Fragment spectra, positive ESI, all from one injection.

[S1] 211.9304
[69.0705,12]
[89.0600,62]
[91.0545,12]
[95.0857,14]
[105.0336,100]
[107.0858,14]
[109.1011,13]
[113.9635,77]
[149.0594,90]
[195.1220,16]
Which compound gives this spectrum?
Unassigned. Eluted at 6.4 min.

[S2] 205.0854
[57.0705,7] = C4H9+
[87.0445,17] = C4H7O2+
[96.9615,4]
[113.9642,6]
[149.0229,100] = C8H5O3+
[163.9403,16]
Identity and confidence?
The ion is C12H13O3+. A better scan would help confirm this. Confidence 0.93. Eluted at 6.4 min.
Possible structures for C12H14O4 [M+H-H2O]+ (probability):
  Diethyl phthalate, CCOC(=O)c1ccccc1C(=O)OCC 0.20
  Monobutyl phthalate, CCCCOC(=O)c1ccccc1C(=O)O 0.10
  none of these 0.70

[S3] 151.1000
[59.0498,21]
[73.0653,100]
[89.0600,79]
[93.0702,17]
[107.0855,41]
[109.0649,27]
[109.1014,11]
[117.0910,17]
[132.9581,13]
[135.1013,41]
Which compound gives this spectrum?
Low-mass fragments fit 109.1014 C8H13+, 107.0855 C8H11+, 93.0702 C7H9+. Eluted at 6.4 min.

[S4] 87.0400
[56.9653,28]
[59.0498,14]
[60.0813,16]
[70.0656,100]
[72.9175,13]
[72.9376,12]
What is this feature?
Unassigned. Eluted at 6.4 min.

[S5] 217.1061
[69.0704,100] = C5H9+
[83.0495,10] = C5H7O+
[89.0598,19] = C4H9O2+
[101.0600,9] = C5H9O2+
[111.0442,32] = C6H7O2+
[111.1169,60] = C8H15+
[155.0697,60] = C8H11O3+
[173.0803,60] = C8H13O4+
[176.9845,14]
[217.1061,38] = C10H17O5+ precursor
What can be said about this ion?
C10H17O5+; most likely C10H16O5 as [M+H]+. No structure assigned. Confidence 0.88. Eluted at 6.4 min.
Possible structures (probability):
  Lactone G (AA-DEG), O=C1CCCCC(=O)OCCOCCO1 as [M+H]+ 0.30
  bis(2-hydroxyethyl) hexanedioate, O=C(CCCCC(=O)OCCO)OCCO as [M+H-H2O]+ 0.10
  6-[2-(2-hydroxyethoxy)ethoxy]-6-oxohexanoic acid, O=C(O)CCCCC(=O)OCCOCCO as [M+H-H2O]+ 0.03
  none of these 0.57

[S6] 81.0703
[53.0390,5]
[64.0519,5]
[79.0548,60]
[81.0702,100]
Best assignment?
The ion is C6H9+. A better scan would help confirm this. Eluted at 6.5 min.

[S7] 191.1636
[59.0498,100] = C3H7O+
[73.0654,12] = C4H9O+
[101.0599,21] = C5H9O2+
[119.0487,49]
[131.9506,10]
[145.1011,10]
[150.0263,11]
[154.9664,14]
[172.9424,14]
[174.0545,22]
What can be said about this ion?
C10H23O3+; most likely C10H22O3 as [M+H]+. No structure assigned. Confidence 0.85. Eluted at 6.5 min.
Possible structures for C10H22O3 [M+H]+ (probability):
  1-(1-butoxypropan-2-yloxy)propan-2-ol, CCCCOCC(C)OCC(C)O 0.20
  2-(2-butoxypropoxy)propan-1-ol, CCCCOC(C)COC(C)CO 0.03
  none of these 0.77

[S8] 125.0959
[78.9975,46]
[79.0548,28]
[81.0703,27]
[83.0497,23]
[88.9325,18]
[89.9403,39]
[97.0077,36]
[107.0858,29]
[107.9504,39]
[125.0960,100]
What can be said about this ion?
The ion is C8H13O+. A better scan would help confirm this. Eluted at 6.5 min.

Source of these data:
Organisms in the study include: Bacteria, Fungi
Instrument: Q Exactive Plus
Preparation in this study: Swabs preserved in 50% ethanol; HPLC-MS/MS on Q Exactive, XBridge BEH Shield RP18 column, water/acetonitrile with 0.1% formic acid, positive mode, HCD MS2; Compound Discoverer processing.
Material: building material coupon swab
Setting: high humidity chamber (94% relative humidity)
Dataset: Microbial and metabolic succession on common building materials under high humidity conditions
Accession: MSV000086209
